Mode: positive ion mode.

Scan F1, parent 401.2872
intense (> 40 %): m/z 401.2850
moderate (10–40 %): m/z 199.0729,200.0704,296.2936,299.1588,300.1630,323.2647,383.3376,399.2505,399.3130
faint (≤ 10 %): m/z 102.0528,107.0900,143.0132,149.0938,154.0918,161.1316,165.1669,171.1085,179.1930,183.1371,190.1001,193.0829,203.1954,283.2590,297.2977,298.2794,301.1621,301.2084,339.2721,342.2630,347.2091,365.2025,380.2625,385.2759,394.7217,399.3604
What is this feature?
Best ion formula, uncertain: C20H42NaO6+. Another ion of the same compound would help confirm this. Retention 381 s.

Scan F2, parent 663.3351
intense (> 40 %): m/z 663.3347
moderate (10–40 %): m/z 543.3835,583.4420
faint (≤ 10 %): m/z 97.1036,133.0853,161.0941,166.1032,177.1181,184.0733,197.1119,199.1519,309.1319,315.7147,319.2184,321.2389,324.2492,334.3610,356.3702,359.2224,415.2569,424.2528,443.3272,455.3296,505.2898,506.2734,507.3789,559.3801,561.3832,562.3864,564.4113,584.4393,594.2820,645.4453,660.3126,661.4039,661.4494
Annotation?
Unassigned. Retention 388 s.

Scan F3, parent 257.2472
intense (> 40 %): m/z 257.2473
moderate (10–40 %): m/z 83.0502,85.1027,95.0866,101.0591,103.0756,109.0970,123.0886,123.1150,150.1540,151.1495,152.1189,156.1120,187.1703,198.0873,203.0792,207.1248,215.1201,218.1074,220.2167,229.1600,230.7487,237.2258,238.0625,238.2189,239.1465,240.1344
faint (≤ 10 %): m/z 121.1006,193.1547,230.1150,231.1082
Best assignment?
Best ion formula, uncertain: C16H33O2+. Some main peaks are unassigned, so the spectrum may be mixed. Retention 383 s.

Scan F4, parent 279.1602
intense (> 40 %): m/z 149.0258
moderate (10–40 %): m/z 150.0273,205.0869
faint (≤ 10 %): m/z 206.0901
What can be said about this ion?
Ion formula C16H23O4+; adduct and structure open. This scan alone may not settle the call. Some main peaks are unassigned, so the spectrum may be mixed. Retention 391 s.

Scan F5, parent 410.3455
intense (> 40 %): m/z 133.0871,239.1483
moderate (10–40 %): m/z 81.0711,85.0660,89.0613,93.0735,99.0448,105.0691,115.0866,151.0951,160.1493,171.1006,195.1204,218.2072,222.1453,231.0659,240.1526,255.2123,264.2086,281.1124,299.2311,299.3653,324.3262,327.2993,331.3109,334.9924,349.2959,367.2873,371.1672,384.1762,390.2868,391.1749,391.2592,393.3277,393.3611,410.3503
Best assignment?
Best ion formula, uncertain: C21H48NO6+. This scan alone may not settle the call. Retention 386 s.

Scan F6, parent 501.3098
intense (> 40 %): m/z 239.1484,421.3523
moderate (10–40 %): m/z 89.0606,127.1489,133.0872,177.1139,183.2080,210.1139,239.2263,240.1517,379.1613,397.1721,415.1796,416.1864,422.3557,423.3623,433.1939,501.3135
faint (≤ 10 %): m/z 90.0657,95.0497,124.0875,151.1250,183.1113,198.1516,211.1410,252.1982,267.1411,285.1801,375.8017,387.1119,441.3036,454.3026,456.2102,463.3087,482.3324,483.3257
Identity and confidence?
Ion formula C23H49O9S+; adduct and structure open. This scan alone may not settle the call. Retention 388 s.

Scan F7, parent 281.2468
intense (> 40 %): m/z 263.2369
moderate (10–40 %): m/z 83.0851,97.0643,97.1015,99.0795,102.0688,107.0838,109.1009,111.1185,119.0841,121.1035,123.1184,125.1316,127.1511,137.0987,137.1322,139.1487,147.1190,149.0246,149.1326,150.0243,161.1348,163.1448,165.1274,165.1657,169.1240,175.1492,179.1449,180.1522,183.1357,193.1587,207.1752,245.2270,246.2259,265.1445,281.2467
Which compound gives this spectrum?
Ion formula C18H33O2+; adduct and structure open. Retention 388 s.

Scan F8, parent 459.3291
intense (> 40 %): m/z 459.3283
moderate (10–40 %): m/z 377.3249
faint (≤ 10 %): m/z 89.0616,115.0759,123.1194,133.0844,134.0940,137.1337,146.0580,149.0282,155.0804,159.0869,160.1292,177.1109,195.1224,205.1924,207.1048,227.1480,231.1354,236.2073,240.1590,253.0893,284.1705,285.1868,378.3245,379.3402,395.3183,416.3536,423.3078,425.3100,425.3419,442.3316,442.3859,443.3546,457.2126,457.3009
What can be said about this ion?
Best ion formula, uncertain: C23H48NaO7+. Another ion of the same compound would help confirm this. Retention 384 s.

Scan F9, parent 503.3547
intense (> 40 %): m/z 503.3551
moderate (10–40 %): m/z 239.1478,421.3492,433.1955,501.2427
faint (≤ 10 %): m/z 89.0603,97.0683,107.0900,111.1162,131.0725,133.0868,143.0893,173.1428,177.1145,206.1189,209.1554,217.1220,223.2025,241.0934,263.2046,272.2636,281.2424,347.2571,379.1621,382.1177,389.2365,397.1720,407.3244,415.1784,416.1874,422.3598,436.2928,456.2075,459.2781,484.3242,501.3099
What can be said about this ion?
Best ion formula, uncertain: C25H52NaO8+. Another ion of the same compound would help confirm this. Retention 386 s.

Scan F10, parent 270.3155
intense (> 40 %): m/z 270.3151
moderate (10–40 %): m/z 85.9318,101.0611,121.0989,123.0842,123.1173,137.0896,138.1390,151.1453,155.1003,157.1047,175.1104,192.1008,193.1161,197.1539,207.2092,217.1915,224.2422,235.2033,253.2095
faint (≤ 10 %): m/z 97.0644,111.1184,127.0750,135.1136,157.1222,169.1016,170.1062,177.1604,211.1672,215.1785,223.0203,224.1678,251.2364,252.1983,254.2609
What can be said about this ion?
Best ion formula, uncertain: C18H40N+. Some main peaks are unassigned, so the spectrum may be mixed. Retention 379 s.

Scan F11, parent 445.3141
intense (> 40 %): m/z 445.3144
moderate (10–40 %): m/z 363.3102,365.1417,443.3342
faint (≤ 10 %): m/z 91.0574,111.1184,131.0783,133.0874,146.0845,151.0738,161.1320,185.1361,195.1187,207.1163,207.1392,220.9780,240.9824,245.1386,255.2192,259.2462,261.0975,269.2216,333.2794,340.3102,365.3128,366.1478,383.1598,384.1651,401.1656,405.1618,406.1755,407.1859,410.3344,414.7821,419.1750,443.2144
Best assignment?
Best ion formula, uncertain: C22H46NaO7+. Another ion of the same compound would help confirm this. Retention 379 s.

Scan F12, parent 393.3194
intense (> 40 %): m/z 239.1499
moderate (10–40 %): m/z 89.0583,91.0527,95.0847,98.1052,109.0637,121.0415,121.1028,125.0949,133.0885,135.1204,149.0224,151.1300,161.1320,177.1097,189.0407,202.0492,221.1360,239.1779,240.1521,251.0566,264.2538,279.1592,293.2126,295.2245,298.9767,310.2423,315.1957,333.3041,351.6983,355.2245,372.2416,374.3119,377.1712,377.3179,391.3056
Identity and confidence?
Ion formula C21H45O6+; adduct and structure open. This scan alone may not settle the call. Retention 386 s.

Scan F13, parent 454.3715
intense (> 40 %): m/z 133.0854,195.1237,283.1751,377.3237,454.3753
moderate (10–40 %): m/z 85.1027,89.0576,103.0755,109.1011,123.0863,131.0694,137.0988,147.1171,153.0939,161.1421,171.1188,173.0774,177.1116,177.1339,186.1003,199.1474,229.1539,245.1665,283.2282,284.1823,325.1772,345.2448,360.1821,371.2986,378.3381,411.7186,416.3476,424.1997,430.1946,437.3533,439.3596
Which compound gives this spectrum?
Best ion formula, uncertain: C23H52NO7+. This scan alone may not settle the call. Retention 386 s.
Assigned peaks: 454.3753: C23H52NO7+ precursor; 377.3237: C21H45O5+; 283.1751: C12H27O7+; 199.1474: C15H19+; 195.1237: C8H19O5+; 177.1116: C8H17O4+; 147.1171: C11H15+; 133.0854: C6H13O3+; 131.0694: C6H11O3+; 109.1011: C8H13+; 103.0755: C5H11O2+

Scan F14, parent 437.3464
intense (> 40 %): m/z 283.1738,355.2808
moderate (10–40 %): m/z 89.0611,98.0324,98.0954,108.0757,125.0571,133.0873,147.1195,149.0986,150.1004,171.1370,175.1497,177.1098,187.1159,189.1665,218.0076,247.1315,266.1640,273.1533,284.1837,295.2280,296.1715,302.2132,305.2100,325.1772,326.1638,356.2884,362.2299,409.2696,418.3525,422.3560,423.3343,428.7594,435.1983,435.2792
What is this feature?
Best ion formula, uncertain: C23H49O7+. This scan alone may not settle the call. Some main peaks are unassigned, so the spectrum may be mixed. Retention 386 s.

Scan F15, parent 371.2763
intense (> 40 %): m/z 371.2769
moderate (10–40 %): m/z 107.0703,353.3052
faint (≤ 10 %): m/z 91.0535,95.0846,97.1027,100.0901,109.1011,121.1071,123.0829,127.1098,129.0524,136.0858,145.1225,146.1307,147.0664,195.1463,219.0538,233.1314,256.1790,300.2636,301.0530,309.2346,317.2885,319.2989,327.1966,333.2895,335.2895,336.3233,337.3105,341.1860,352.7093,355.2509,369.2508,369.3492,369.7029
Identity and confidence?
Best ion formula, uncertain: C19H40NaO5+. Another ion of the same compound would help confirm this. Retention 387 s.

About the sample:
Sample origin: Homo sapiens
Mass spectrometer: maXis
Preparation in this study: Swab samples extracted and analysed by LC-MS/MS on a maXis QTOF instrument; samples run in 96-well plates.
Material: skin of right hand
Study: Amazon skin and environmental samples
MassIVE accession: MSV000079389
